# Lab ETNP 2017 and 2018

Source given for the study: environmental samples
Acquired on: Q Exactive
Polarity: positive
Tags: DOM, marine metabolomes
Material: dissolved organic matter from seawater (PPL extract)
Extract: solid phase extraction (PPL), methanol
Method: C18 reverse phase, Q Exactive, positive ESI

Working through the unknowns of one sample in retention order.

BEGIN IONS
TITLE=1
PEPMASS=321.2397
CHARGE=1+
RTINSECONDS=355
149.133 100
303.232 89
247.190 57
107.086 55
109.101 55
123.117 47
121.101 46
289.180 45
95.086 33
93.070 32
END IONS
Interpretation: Fragments with one fitting formula: 123.117 C9H15+, 109.101 C8H13+, 107.086 C8H11+. No confident formula. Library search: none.

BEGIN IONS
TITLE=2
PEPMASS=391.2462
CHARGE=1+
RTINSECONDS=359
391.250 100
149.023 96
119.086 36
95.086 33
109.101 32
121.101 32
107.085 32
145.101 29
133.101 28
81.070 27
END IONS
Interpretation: Fragments with one fitting formula: 119.086 C9H11+, 109.101 C8H13+, 95.086 C7H11+. Formula candidates: C21H36NaO5+ (score 0.18, explains 96%). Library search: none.

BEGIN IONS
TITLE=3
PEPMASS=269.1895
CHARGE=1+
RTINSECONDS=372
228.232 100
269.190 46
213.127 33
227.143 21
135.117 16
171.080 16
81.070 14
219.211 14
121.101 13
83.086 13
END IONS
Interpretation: Losses from the precursor: C3H6 to 227.143, C4H8 to 213.127. Best ion formula, uncertain: C19H25O+. This spectrum alone may not be enough to confirm it. Confidence 0.53.

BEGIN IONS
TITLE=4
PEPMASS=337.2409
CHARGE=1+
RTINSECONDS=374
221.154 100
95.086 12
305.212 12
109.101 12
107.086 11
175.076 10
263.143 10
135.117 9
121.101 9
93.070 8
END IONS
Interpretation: Fragments with one fitting formula: 109.101 C8H13+, 107.086 C8H11+, 95.086 C7H11+. No confident formula. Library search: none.

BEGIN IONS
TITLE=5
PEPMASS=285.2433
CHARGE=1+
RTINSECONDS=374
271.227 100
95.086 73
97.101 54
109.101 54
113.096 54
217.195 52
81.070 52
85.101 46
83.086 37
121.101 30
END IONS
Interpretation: Peaks explained: 271.227 C16H31O3+, 95.086 C7H11+. C17H33O3+; most likely C17H32O3 as [M+H]+. No structure assigned. Confidence 0.88.
Chance of each structure for C17H32O3 [M+H]+: 0.10 methyl 12-oxohexadecanoate, CCCCC(=O)CCCCCCCCCCC(=O)OC; 0.03 methyl 11-oxohexadecanoate, CCCCCC(=O)CCCCCCCCCC(=O)OC; 0.87 not listed

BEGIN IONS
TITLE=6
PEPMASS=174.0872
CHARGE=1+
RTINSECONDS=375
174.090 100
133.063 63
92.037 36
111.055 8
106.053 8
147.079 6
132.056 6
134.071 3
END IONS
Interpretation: Fragments with one fitting formula: 111.055 C5H7N2O+. No confident formula. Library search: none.

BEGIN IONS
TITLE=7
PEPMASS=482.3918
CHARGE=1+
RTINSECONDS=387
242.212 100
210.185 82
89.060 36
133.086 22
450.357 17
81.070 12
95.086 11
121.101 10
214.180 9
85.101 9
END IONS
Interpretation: Fragments with one fitting formula: 133.086 C6H13O3+, 89.060 C4H9O2+, 81.070 C6H9+. Possible markers: 133.086 (polyethylene glycol unit), 89.060 (polyethylene glycol unit). No confident formula. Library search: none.

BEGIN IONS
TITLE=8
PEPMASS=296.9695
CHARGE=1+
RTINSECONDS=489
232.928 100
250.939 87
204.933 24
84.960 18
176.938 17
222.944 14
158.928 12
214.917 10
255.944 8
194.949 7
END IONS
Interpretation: Reads as inorganic or metal-containing ion. Confidence 0.80.
